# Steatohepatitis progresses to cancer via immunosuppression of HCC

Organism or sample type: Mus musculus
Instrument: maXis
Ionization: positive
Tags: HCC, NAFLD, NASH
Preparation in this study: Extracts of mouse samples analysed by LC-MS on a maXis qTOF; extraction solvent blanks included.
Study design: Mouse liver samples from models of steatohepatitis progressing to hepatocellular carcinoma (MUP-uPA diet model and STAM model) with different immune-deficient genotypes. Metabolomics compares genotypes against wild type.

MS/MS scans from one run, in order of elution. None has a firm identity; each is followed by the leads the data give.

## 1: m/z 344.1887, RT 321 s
strong (>30%): 344.1889 [C17H30NO4S+ precursor] 239.1458 [C14H23OS+ (C3H7NO3 lost)] 326.1781 [C17H28NO3S+ (H2O lost)] 223.1700 [C14H23O2+ (C3H7NO2S lost)]
medium (5-30%): 222.1838 [C14H24NO+ (C3H6O3S lost)] 155.1435 [C10H19O+ (C7H11NO3S lost)] 327.1656 [C17H27O4S+ (NH3 lost)] 240.1501 258.1533 [C13H24NO2S+ (C4H6O2 lost)] 280.1731 [C16H26NOS+ (CH2O2 + H2O lost)] 255.1446 88.0386 [C3H6NO2+] 308.1689 [C17H26NO2S+ (2 H2O lost)] 122.0286 [C3H8NO2S+]
weak (<5%): 240.1959 [C14H26NO2+ (C3H4O2S lost)] 81.0700 [C6H9+] 119.0862 [C9H11+] 263.1542 139.0210 [C7H7OS+] 153.0782 171.1194 [C10H19S+ (C7H11NO4 lost)] 328.1723 284.1675 [C15H26NO2S+ (C2H4O2 lost)] 169.1018 [C13H13+ (C4H17NO4S lost)] 224.1726 256.1436 121.1036 105.0027
Assignment: C17H30NO4S+; most likely C17H29NO4S as [M+H]+. No structure assigned. Confidence 0.80.

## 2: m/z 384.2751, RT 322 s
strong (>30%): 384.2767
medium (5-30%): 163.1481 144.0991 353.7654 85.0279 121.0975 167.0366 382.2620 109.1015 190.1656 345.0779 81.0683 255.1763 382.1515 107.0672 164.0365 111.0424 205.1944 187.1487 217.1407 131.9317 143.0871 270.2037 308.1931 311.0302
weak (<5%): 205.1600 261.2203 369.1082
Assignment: Tentative composition C21H38NO5+.

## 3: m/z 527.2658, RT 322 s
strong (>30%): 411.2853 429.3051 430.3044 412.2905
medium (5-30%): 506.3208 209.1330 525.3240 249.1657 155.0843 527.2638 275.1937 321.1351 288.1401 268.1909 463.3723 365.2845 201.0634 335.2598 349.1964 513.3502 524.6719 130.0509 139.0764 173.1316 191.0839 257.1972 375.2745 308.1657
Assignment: Tentative composition C27H43O8S+. A better scan would help confirm this. Some main peaks are unassigned, so the spectrum may be mixed.

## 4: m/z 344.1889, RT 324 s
strong (>30%): 344.1888 [C17H30NO4S+ precursor] 239.1466 [C14H23OS+ (C3H7NO3 lost)]
medium (5-30%): 223.1703 [C14H23O2+ (C3H7NO2S lost)] 326.1777 [C17H28NO3S+ (H2O lost)] 222.1858 [C14H24NO+ (C3H6O3S lost)] 155.1439 [C10H19O+ (C7H11NO3S lost)] 327.1655 [C17H27O4S+ (NH3 lost)] 240.1505 280.1730 [C16H26NOS+ (CH2O2 + H2O lost)] 240.1966 [C14H26NO2+ (C3H4O2S lost)] 258.1511
weak (<5%): 88.0382 [C3H6NO2+] 122.0264 [C3H8NO2S+] 139.0222 [C7H7OS+] 224.1737 171.1200 [C10H19S+ (C7H11NO4 lost)] 328.1761 255.1393 [C14H23O2S+ (C3H7NO2 lost)] 284.1682 [C15H26NO2S+ (C2H4O2 lost)] 175.1509 [C10H23S+ (C7H7NO4 lost)] 95.0845 241.1455 298.1803 137.1336 237.1339 177.1626 308.1707 203.1470
Assignment: C17H30NO4S+; most likely C17H29NO4S as [M+H]+. No structure assigned. Confidence 0.81.

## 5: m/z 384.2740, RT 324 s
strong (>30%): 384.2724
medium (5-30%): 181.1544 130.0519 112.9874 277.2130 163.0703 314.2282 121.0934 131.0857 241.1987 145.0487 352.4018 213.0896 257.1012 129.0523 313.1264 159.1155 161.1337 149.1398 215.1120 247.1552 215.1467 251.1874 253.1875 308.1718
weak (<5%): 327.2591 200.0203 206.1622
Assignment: Ion formula C21H38NO5+; adduct and structure open. A better scan would help confirm this.

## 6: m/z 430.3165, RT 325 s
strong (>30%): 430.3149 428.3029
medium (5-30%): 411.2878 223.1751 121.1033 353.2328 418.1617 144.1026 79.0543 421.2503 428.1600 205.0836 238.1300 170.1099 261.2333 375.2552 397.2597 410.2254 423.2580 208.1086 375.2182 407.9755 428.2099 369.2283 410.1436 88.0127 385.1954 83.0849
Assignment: Ion formula C23H44NO6+; adduct and structure open. A better scan would help confirm this.

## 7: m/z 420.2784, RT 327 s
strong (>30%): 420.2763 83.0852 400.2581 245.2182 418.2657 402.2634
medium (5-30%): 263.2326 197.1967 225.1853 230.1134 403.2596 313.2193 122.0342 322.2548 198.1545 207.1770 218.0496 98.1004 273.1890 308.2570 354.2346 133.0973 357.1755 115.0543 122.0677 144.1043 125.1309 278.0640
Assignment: Tentative composition C24H38NO5+. A better scan would help confirm this. Some main peaks are unassigned, so the spectrum may be mixed.

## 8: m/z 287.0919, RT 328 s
strong (>30%): 287.0925 [C16H15O5+ precursor] 167.0346 [C8H7O4+ (C8H8O lost)]
medium (5-30%): 147.0436 [C9H7O2+ (C7H8O3 lost)] 193.0510 [C10H9O4+ (C6H6O lost)]
weak (<5%): 233.7649 128.8546 209.0417 238.0477 148.0530 158.0636 243.0822 284.1475 107.0472 250.1744 227.1415 120.0497 168.0426 182.9459 285.2558
Assignment: [M+H]+ of C16H14O5; a weak lead is Sakuranetin, COc1cc(O)c2c(c1)OC(c1ccc(O)cc1)CC2=O or something close to it. Class: Flavonoids. Confidence 0.58.
Chance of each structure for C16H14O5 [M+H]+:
Sakuranetin, COc1cc(O)c2c(c1)OC(c1ccc(O)cc1)CC2=O: 22%
COc1cc(O)c2c(c1)C(=O)CC(c1ccc(O)cc1)O2: 5%
6,4'-Dihydroxy-7-methoxyflavanone, COc1cc2c(cc1O)C(=O)CC(c1ccc(O)cc1)O2: 4%
Poriol, Cc1c(O)cc2c(c1O)C(=O)CC(c1ccc(O)cc1)O2: 3%
not listed: 66%
